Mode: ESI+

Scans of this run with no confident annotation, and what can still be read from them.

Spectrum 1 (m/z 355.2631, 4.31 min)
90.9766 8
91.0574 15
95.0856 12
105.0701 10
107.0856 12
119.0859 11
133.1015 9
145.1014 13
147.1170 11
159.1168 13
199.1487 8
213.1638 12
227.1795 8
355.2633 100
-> Likely formula C24H38O4 ([M+H-2H2O]+, ion C24H35O2+). Class: Steroids and steroid derivatives.
Annotated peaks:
  95.0856 C7H11+
  105.0701 C8H9+
  107.0856 C8H11+
  119.0859 C9H11+
  133.1015 C10H13+
  145.1014 C11H13+
  147.1170 C11H15+
  159.1168 C12H15+
  199.1487 C15H19+
  213.1638 C16H21+
  227.1795 C17H23+
  355.2633 C24H35O2+ precursor
Possible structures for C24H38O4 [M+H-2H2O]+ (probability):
  Apocholic acid, CC(CCC(=O)O)C1CCC2=C3CCC4CC(O)CCC4(C)C3CC(O)C21C, p=0.44
  CC(CCC(=O)O)C1CCC2C3C(O)CC4CCC=CC4(C)C3CC(O)C12C, p=0.21
  something else, p=0.35

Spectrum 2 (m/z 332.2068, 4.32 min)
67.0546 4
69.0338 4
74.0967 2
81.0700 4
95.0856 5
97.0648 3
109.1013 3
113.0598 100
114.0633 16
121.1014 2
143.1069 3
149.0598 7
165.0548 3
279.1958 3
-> Likely formula C16H26O6 ([M+NH4]+, ion C16H30NO6+). This scan alone may not settle the call.
Annotated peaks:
  69.0338 C4H5O+
  95.0856 C7H11+
  113.0598 C6H9O2+
  149.0598 C9H9O2+

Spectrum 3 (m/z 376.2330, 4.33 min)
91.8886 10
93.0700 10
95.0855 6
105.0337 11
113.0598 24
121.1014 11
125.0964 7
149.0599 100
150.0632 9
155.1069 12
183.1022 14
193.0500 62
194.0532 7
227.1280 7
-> Low-mass fragments fit 155.1069 C9H15O2+, 125.0964 C8H13O+, 121.1014 C9H13+, 113.0598 C6H9O2+, 95.0855 C7H11+, 93.0700 C7H9+. No formula scored well. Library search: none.

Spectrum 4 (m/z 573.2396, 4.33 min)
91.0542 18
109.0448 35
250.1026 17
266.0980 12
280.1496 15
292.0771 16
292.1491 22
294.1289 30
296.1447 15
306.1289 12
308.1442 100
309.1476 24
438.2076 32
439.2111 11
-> Likely formula C33H33FN2O6 ([M+H]+, ion C33H34FN2O6+).
Annotated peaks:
  91.0542 C7H7+
  109.0448 C7H6F+
  250.1026 C17H13FN+
  266.0980 C17H13FNO+
  280.1496 C19H19FN+
  292.1491 C20H19FN+

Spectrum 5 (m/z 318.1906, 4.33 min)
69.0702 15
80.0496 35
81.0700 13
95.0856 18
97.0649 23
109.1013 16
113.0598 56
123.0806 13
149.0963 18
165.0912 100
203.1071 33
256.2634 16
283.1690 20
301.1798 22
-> Best ion formula, uncertain: C15H28NO6+. This scan alone may not settle the call.
Annotated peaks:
  69.0702 C5H9+
  80.0496 C5H6N+
  81.0700 C6H9+
  95.0856 C7H11+
  97.0649 C6H9O+
  109.1013 C8H13+
  113.0598 C6H9O2+
  123.0806 C8H11O+
  149.0963 C10H13O+
  165.0912 C10H13O2+
  203.1071 C13H15O2+

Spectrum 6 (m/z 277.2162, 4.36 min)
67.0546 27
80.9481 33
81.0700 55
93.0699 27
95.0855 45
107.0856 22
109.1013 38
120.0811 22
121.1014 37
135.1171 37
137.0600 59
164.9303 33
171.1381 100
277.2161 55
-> Low-mass fragments fit 171.1381 C10H19O2+, 137.0600 C8H9O2+, 135.1171 C10H15+, 121.1014 C9H13+, 109.1013 C8H13+, 107.0856 C8H11+, 95.0855 C7H11+, 93.0699 C7H9+, 81.0700 C6H9+, 67.0546 C5H7+. Formula candidates: C18H29O2+ 0.40. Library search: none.

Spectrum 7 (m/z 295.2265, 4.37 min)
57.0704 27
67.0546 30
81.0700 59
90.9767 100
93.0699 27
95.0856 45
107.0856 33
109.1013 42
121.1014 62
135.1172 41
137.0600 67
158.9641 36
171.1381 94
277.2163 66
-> Ion formula C18H31O3+; adduct and structure open.
Annotated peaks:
  57.0704 C4H9+
  67.0546 C5H7+
  81.0700 C6H9+
  93.0699 C7H9+
  95.0856 C7H11+
  107.0856 C8H11+
  109.1013 C8H13+
  121.1014 C9H13+
  135.1172 C10H15+
  137.0600 C8H9O2+
  171.1381 C10H19O2+
  277.2163 C18H29O2+ (loss of H2O)

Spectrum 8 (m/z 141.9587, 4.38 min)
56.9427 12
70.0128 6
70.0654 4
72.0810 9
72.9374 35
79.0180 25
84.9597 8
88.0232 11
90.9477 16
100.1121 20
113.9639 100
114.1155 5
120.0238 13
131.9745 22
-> Likely inorganic or metal-containing ion.

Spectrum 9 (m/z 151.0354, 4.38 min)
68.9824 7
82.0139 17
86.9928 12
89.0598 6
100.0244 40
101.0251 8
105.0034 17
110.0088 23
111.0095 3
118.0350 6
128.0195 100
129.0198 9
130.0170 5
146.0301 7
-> Likely magnesium adduct ion: MgC5H7N2O2+.

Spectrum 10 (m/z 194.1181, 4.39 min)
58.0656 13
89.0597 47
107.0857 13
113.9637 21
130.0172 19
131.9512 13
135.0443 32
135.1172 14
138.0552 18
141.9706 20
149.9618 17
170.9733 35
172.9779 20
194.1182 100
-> Likely formula C11H15NO2 ([M+H]+, ion C11H16NO2+). This scan alone may not settle the call.
Annotated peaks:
  58.0656 C3H8N+
  107.0857 C8H11+ (loss of C3H5NO2)
  135.0443 C8H7O2+ (loss of C3H9N)
  135.1172 C10H15+ (loss of CHNO2)
  138.0552 C7H8NO2+ (loss of C4H8)
  194.1182 C11H16NO2+ precursor
Possible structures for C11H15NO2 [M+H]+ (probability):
  4-(Butylamino)benzoic acid, CCCCNc1ccc(C(=O)O)cc1, p=0.06
  Butyl 4-aminobenzoate, CCCCOC(=O)c1ccc(N)cc1, p=0.04
  3,4-Methylenedioxy-N-methylamphetamine (MDMA), CNC(C)Cc1ccc2c(c1)OCO2, p=0.04
  something else, p=0.86

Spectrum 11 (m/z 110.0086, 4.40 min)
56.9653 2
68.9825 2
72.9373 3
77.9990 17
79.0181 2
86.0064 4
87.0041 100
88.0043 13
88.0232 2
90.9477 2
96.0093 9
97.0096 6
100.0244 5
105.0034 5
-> Likely magnesium adduct ion: MgC3H4NO2+.

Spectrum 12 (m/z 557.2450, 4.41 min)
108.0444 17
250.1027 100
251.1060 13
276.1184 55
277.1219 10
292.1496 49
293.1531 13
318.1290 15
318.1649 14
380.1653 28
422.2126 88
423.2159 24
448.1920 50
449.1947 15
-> Likely formula C33H33FN2O5 ([M+H]+, ion C33H34FN2O5+). Class: Pyrroles.
Annotated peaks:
  108.0444 C6H6NO+
  250.1027 C17H13FN+
  276.1184 C19H15FN+
  292.1496 C20H19FN+
  318.1649 C22H21FN+
Possible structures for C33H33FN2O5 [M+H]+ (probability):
  P-Hydroxyatorvastatin lactone, CC(C)c1c(C(=O)Nc2ccc(O)cc2)c(-c2ccccc2)c(-c2ccc(F)cc2)n1CCC1CC(O)CC(=O)O1, p=0.14
  O-Hydroxyatorvastatin lactone, CC(C)c1c(C(=O)Nc2ccccc2O)c(-c2ccccc2)c(-c2ccc(F)cc2)n1CCC1CC(O)CC(=O)O1, p=0.09
  CC(C)c1c(C(=O)Nc2ccc(O)cc2)c(-c2ccccc2)c(-c2ccc(F)cc2)n1CCC(O)CC=CC(=O)O (in silico), p=0.06
  something else, p=0.71

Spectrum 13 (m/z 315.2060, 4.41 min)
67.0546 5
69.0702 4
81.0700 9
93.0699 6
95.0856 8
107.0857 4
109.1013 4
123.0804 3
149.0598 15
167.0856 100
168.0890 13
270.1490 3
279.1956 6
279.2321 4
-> Low-mass fragments fit 95.0856 C7H11+, 93.0699 C7H9+, 81.0700 C6H9+. Formula candidates: C19H27N2O2+ 0.25. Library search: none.

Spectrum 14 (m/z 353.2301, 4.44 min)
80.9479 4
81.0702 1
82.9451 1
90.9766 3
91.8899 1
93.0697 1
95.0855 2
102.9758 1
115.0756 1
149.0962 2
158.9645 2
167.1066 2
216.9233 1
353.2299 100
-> Best ion formula, uncertain: C18H34NaO5+. This scan alone may not settle the call.

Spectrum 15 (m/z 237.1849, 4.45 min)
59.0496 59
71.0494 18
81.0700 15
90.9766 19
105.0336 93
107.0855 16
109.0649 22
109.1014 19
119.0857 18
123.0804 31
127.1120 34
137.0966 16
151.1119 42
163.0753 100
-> Likely formula C15H24O2 ([M+H]+, ion C15H25O2+).
Annotated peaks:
  59.0496 C3H7O+
  71.0494 C4H7O+
  81.0700 C6H9+
  105.0336 C7H5O+
  107.0855 C8H11+
  109.0649 C7H9O+
  109.1014 C8H13+
  119.0857 C9H11+
  123.0804 C8H11O+
  127.1120 C8H15O+
  137.0966 C9H13O+
  151.1119 C10H15O+ (loss of C5H10O)

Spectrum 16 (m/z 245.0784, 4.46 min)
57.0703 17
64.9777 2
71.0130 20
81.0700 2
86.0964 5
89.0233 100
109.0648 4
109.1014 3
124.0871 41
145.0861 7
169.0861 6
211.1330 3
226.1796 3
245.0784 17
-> [M+Na]+ of C12H14O4, probably Diethyl phthalate, CCOC(=O)c1ccccc1C(=O)OCC. Class: Benzene and substituted derivatives. Another ion of the same compound would help confirm this.
Annotated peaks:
  57.0703 C4H9+
  71.0130 C3H3O2+
  89.0233 C3H5O3+
  109.0648 C7H9O+
  169.0861 C9H13O3+ (loss of C3HNaO)
  245.0784 C12H14NaO4+ precursor

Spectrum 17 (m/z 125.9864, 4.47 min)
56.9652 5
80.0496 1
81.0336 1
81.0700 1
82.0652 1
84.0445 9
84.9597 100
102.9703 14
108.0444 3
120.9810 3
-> Likely calcium adduct ion: CaC3H4NO2+.

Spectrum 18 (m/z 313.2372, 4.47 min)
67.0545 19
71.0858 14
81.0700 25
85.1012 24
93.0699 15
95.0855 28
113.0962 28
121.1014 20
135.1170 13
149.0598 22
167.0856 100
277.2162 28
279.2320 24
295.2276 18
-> Ion formula C18H33O4+; adduct and structure open.
Annotated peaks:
  67.0545 C5H7+
  71.0858 C5H11+
  81.0700 C6H9+
  85.1012 C6H13+
  93.0699 C7H9+
  95.0855 C7H11+
  113.0962 C7H13O+
  121.1014 C9H13+
  135.1170 C10H15+
  149.0598 C9H9O2+
  277.2162 C18H29O2+ (loss of 2 H2O)
  295.2276 C18H31O3+ (loss of H2O)

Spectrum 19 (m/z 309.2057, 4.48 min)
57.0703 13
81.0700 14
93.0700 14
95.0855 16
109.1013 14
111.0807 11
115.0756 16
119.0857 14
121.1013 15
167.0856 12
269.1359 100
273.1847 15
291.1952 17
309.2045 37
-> Ion formula C18H29O4+; adduct and structure open. This scan alone may not settle the call.
Annotated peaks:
  57.0703 C4H9+
  81.0700 C6H9+
  93.0700 C7H9+
  95.0855 C7H11+
  109.1013 C8H13+
  111.0807 C7H11O+
  115.0756 C6H11O2+
  119.0857 C9H11+
  121.1013 C9H13+
  167.0856 C13H11+
  273.1847 C18H25O2+ (loss of 2 H2O)
  291.1952 C18H27O3+ (loss of H2O)
  309.2045 C18H29O4+ precursor

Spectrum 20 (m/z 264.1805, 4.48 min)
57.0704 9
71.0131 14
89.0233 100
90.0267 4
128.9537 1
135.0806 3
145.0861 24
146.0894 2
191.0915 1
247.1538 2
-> [M+NH4]+ of C12H22O5, probably dibutyl (s)-malate, CCCCOC(=O)CC(O)C(=O)OCCCC.
Annotated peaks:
  57.0704 C4H9+
  71.0131 C3H3O2+
  89.0233 C3H5O3+
  145.0861 C7H13O3+
Possible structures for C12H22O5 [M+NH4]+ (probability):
  dibutyl (s)-malate, CCCCOC(=O)CC(O)C(=O)OCCCC, p=0.73
  something else, p=0.27

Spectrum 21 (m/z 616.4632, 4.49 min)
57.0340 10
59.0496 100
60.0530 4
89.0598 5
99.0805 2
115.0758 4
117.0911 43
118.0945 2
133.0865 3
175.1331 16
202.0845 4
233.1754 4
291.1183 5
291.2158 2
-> [M+NH4]+ of C30H62O11, probably PPG (10), CC(O)COC(C)COC(C)COC(C)COC(C)COC(C)COC(C)COC(C)COC(C)COC(C)CO. Class: Organooxygen compounds.
Annotated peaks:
  57.0340 C3H5O+
  59.0496 C3H7O+
  89.0598 C4H9O2+
  117.0911 C6H13O2+
  175.1331 C9H19O3+
  233.1754 C12H25O4+
Possible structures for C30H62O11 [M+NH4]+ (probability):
  PPG (10), CC(O)COC(C)COC(C)COC(C)COC(C)COC(C)COC(C)COC(C)COC(C)COC(C)CO, p=0.80
  CC(O)COC(C)COC(C)COC(C)COC(C)COCC(C)OCC(C)OCC(C)OCC(C)OCC(C)O, p=0.06
  something else, p=0.14

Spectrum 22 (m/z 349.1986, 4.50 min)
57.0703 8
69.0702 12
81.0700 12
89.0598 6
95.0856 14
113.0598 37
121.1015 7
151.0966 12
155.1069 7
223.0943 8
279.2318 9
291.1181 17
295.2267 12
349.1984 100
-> Likely formula C18H30O5 ([M+Na]+, ion C18H30NaO5+).
Annotated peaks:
  57.0703 C4H9+
  69.0702 C5H9+
  81.0700 C6H9+
  95.0856 C7H11+
  113.0598 C6H9O2+
  121.1015 C9H13+
  151.0966 C6H15O4+
  155.1069 C9H15O2+
  223.0943 C10H16NaO4+
  349.1984 C18H30NaO5+ precursor

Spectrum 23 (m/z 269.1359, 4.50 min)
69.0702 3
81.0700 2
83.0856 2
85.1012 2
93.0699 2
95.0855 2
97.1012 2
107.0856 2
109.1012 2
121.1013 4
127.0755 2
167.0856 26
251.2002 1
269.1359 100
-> Best ion formula, uncertain: C12H22NaO5+.

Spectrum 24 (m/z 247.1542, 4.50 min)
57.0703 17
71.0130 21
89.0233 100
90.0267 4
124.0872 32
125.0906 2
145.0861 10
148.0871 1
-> [M+H]+ of C12H22O5; best candidate, uncertain: dibutyl (s)-malate, CCCCOC(=O)CC(O)C(=O)OCCCC. Class: Hydroxy acids and derivatives.
Annotated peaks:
  57.0703 C4H9+
  71.0130 C3H3O2+
  89.0233 C3H5O3+
  145.0861 C7H13O3+
Possible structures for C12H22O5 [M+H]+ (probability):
  dibutyl (s)-malate, CCCCOC(=O)CC(O)C(=O)OCCCC, p=0.67
  something else, p=0.33

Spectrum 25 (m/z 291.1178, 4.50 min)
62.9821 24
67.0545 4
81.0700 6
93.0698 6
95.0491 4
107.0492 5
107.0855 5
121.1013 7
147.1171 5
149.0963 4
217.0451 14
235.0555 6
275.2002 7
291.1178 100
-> Mass differences fit C4H8 to 235.0555. Low-mass fragments fit 149.0963 C10H13O+, 147.1171 C11H15+, 121.1013 C9H13+, 107.0855 C8H11+, 107.0492 C7H7O+, 95.0491 C6H7O+, 93.0698 C7H9+, 81.0700 C6H9+, 67.0545 C5H7+. No formula scored well. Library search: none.

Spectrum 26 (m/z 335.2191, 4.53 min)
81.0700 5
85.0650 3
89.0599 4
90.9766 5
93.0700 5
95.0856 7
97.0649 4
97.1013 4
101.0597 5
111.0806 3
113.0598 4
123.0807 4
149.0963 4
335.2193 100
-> Best ion formula, uncertain: C18H32NaO4+. This scan alone may not settle the call.
Annotated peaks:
  81.0700 C6H9+
  85.0650 C5H9O+
  93.0700 C7H9+
  95.0856 C7H11+
  97.0649 C6H9O+
  97.1013 C7H13+
  101.0597 C5H9O2+
  111.0806 C7H11O+
  113.0598 C6H9O2+
  123.0807 C8H11O+
  149.0963 C10H13O+
  335.2193 C18H32NaO4+ precursor

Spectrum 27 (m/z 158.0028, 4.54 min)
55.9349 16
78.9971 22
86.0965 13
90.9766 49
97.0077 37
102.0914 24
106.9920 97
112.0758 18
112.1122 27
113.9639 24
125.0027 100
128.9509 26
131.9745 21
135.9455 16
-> No formula scored well. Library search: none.

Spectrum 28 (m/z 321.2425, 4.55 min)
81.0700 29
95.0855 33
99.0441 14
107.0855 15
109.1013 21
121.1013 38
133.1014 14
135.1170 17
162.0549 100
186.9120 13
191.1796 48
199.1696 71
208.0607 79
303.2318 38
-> Likely formula C20H32O3 ([M+H]+, ion C20H33O3+).
Annotated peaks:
  81.0700 C6H9+
  95.0855 C7H11+
  99.0441 C5H7O2+
  107.0855 C8H11+
  109.1013 C8H13+
  121.1013 C9H13+
  133.1014 C10H13+
  135.1170 C10H15+
  191.1796 C14H23+
  199.1696 C12H23O2+
  303.2318 C20H31O2+ (loss of H2O)

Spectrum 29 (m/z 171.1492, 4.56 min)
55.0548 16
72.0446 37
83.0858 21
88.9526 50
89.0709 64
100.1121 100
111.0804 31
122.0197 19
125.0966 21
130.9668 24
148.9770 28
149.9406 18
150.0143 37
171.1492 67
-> Likely formula C9H18N2O ([M+H]+, ion C9H19N2O+).
Annotated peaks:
  55.0548 C4H7+
  72.0446 C3H6NO+ (loss of C6H13N)
  83.0858 C6H11+ (loss of C3H8N2O)
  89.0709 C3H9N2O+ (loss of C6H10)
  100.1121 C6H14N+ (loss of C3H5NO)
  111.0804 C7H11O+ (loss of C2H8N2)
  125.0966 C8H13O+ (loss of CH6N2)
  171.1492 C9H19N2O+ precursor
